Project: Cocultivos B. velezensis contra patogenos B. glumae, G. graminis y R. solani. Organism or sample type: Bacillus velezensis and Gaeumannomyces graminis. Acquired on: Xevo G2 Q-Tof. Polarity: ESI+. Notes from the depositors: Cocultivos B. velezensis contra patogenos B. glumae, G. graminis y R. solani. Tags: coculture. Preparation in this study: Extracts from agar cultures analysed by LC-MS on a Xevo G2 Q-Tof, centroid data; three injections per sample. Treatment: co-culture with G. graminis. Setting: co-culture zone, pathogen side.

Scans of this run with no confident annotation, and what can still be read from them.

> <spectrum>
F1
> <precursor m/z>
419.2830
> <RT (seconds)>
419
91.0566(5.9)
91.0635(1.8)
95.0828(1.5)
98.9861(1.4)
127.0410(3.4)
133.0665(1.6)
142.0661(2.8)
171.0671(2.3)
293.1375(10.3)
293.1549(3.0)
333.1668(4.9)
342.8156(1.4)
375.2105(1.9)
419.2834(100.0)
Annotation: Tentative composition C25H39O5+. This scan alone may not settle the call.

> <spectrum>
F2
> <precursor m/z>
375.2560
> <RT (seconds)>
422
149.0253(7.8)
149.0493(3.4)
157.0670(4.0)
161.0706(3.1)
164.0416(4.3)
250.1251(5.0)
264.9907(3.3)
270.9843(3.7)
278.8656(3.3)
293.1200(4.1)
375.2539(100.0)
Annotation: Tentative composition C23H35O4+. This scan alone may not settle the call.

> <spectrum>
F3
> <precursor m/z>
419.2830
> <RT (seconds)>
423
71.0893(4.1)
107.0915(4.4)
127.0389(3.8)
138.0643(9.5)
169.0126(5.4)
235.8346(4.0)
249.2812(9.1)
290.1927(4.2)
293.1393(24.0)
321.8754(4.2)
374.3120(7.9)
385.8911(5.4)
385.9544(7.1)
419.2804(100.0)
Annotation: Tentative composition C25H39O5+.

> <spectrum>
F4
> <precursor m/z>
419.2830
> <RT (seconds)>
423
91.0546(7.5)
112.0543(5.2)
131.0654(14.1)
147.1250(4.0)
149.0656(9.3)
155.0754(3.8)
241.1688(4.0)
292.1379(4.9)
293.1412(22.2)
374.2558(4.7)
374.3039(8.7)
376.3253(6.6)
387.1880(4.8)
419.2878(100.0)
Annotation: Small ions: 147.1250 C5H15N4O+, 91.0546 C7H7+. Commonly read as 91.0546 (benzyl or tropylium), though other structures fit. No confident formula. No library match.

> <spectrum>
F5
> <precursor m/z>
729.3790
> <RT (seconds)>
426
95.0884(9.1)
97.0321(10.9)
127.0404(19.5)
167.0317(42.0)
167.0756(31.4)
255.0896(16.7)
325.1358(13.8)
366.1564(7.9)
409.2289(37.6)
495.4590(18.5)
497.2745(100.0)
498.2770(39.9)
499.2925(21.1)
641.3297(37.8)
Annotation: Small ions: 127.0404 C6H7O3+. No confident formula. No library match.

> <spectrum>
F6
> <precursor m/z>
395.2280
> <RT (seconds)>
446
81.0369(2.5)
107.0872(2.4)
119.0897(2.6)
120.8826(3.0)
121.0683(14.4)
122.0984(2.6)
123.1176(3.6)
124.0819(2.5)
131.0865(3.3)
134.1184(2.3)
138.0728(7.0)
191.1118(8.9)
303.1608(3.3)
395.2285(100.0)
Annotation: Small ions: 134.1184 C6H16NO2+, 131.0865 C10H11+, 123.1176 C9H15+. No confident formula. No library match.

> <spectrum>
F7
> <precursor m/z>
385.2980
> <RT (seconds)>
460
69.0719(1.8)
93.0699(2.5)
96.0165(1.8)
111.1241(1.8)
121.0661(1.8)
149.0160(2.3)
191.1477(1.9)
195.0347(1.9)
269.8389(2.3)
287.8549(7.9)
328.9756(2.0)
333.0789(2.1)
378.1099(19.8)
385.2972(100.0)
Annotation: Small ions: 121.0661 C8H9O+, 93.0699 C7H9+. No confident formula. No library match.

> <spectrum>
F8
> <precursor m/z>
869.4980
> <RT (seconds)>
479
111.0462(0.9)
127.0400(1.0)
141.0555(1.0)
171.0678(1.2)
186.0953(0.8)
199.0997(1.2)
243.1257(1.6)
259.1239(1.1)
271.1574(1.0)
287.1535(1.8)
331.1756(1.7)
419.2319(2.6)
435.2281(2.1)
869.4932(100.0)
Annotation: Small ions: 141.0555 C7H9O3+, 127.0400 C6H7O3+. No confident formula. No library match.
